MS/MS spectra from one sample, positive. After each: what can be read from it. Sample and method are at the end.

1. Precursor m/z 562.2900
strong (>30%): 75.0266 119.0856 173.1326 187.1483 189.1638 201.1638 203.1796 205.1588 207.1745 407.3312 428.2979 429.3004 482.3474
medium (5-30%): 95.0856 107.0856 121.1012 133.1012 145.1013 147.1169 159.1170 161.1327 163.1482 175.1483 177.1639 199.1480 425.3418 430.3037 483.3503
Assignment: Fragments with one fitting formula: 173.1326 C13H17+, 163.1482 C12H19+, 161.1327 C12H17+, 159.1170 C12H15+, 147.1169 C11H15+, 145.1013 C11H13+, 133.1012 C10H13+, 119.0856 C9H11+, 107.0856 C8H11+, 95.0856 C7H11+. No confident formula. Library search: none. Retention 3.9 min.

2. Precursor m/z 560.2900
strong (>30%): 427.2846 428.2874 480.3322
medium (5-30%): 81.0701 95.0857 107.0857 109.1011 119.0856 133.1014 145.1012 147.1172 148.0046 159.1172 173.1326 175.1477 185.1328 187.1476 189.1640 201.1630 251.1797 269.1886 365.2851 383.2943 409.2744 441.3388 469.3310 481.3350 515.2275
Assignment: Mass differences fit SO3 to 480.3322. Fragments with one fitting formula: 173.1326 C13H17+, 159.1172 C12H15+, 147.1172 C11H15+, 145.1012 C11H13+, 133.1014 C10H13+, 119.0856 C9H11+, 109.1011 C8H13+, 107.0857 C8H11+, 95.0857 C7H11+, 81.0701 C6H9+. Ranked ion formulas (unconfirmed): C27H48NO7P2+ (score 0.12, explains 91%). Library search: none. Retention 4.0 min.

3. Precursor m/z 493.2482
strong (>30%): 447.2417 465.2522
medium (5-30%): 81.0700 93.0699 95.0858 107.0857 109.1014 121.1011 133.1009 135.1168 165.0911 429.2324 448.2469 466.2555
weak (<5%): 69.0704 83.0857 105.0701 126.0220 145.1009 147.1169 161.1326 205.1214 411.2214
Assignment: Mass differences fit CO to 465.2522, CH2O2 to 447.2417, CH2O2 + H2O to 429.2324. Ranked ion formulas (unconfirmed): C32H33N2O3+ (score 0.59, explains 86%). If right, neutral C32H32N2O3, [M+H]+. Assuming C32H33N2O3+: fragment formulas: 465.2522 C31H33N2O2+, 447.2417 C31H31N2O+, 429.2324 C31H29N2+, 165.0911 C10H13O2+, 135.1168 C10H15+, 133.1009 C10H13+, 109.1014 C8H13+, 107.0857 C8H11+, 95.0858 C7H11+, 93.0699 C7H9+, 81.0700 C6H9+, 69.0704 C5H9+. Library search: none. Retention 4.0 min.

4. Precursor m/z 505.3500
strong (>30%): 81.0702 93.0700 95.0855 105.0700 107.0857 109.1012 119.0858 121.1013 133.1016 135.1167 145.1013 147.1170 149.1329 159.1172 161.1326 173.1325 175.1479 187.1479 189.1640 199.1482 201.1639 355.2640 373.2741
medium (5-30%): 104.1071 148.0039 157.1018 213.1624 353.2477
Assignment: C30H49O6+; most likely C30H48O6 as [M+H]+. No structure assigned. Estimated probability 0.70. Retention 3.9 min.
Peak assignments: 81.0702 = C6H9+; 93.0700 = C7H9+; 95.0855 = C7H11+; 105.0700 = C8H9+; 107.0857 = C8H11+; 109.1012 = C8H13+; 119.0858 = C9H11+; 133.1016 = C10H13+; 135.1167 = C10H15+; 145.1013 = C11H13+; 147.1170 = C11H15+; 149.1329 = C11H17+; 157.1018 = C12H13+; 159.1172 = C12H15+; 161.1326 = C12H17+; 173.1325 = C13H17+; 175.1479 = C13H19+; 187.1479 = C14H19+; 189.1640 = C14H21+; 199.1482 = C15H19+; 201.1639 = C15H21+; 355.2640 = C24H35O2+ loss of C6H14O4; 373.2741 = C24H37O3+ loss of C6H12O3

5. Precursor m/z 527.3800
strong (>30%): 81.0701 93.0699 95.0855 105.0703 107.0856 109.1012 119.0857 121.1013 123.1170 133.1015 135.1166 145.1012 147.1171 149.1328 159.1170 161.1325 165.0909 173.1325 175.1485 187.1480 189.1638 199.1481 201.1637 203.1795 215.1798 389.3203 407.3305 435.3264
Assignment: Fragments with one fitting formula: 173.1325 C13H17+, 161.1325 C12H17+, 159.1170 C12H15+, 149.1328 C11H17+, 147.1171 C11H15+, 145.1012 C11H13+, 135.1166 C10H15+, 133.1015 C10H13+, 123.1170 C9H15+, 119.0857 C9H11+, 109.1012 C8H13+, 107.0856 C8H11+, 105.0703 C8H9+, 95.0855 C7H11+, 93.0699 C7H9+, 81.0701 C6H9+. No confident formula. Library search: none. Retention 3.9 min.

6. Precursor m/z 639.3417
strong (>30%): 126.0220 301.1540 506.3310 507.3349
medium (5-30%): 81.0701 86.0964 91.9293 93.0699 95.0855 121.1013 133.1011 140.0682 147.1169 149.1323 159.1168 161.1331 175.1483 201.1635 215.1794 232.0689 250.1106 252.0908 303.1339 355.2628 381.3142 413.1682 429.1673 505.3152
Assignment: Fragments with one fitting formula: 161.1331 C12H17+, 159.1168 C12H15+, 149.1323 C11H17+, 147.1169 C11H15+, 133.1011 C10H13+, 95.0855 C7H11+, 93.0699 C7H9+, 86.0964 C5H12N+, 81.0701 C6H9+. No confident formula. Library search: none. Retention 4.0 min.

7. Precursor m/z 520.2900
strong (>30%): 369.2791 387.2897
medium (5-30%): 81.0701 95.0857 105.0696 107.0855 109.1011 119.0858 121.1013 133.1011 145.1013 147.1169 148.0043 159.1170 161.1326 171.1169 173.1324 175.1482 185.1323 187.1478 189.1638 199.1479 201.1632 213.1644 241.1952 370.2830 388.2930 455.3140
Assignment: C25H46NO8S+; most likely C25H42O8S as [M+NH4]+. No structure assigned. Retention 4.0 min.

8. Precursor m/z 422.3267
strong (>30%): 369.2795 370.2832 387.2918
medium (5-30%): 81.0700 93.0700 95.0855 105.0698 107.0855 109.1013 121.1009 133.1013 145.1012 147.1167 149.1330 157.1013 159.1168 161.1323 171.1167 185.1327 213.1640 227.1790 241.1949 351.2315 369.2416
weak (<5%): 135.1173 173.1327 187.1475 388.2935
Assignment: C25H44NO4+; most likely C25H40O4 as [M+NH4]+. No structure assigned. Class: Steroids and steroid derivatives. This scan alone may not settle the call. Estimated probability 0.73. Retention 4.0 min.
Structure candidates for C25H40O4 [M+NH4]+, most likely first: CC1=CC2CC(O)CCC2(C)C2CC(O)C3(C)C(C(C)CCC(=O)O)CCC3C12 (0.16); CC(CCC(=O)O)C1CCC2C3C(=O)C(C)C4CC(O)CCC4(C)C3CCC12C (0.03); other (0.81)
Peak assignments: 81.0700 = C6H9+; 93.0700 = C7H9+; 95.0855 = C7H11+; 105.0698 = C8H9+; 107.0855 = C8H11+; 109.1013 = C8H13+; 133.1013 = C10H13+; 135.1173 = C10H15+; 145.1012 = C11H13+; 147.1167 = C11H15+; 149.1330 = C11H17+; 157.1013 = C12H13+; 159.1168 = C12H15+; 161.1323 = C12H17+; 171.1167 = C13H15+; 173.1327 = C13H17+; 185.1327 = C14H17+; 187.1475 = C14H19+; 213.1640 = C16H21+; 227.1790 = C17H23+ loss of C8H21NO4; 369.2795 = C25H37O2+ loss of 2 H2O + NH3; 387.2918 = C25H39O3+ loss of H2O + NH3

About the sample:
Sample origin: Mus musculus
Mass spectrometer: Q Exactive
Preparation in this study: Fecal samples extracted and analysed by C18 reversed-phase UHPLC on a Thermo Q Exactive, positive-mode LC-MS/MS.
Strain: C57BL/6N
Method: C18 RP UHPLC, Q Exactive, positive mode
Latitude and longitude as deposited: 42.06 N, 87.67 W
Material: feces
Time: day 4 of sleep disruption
Treatment: control (no sleep disruption)
Medium: high-fat diet
Data set: ONR MouseStudy
MassIVE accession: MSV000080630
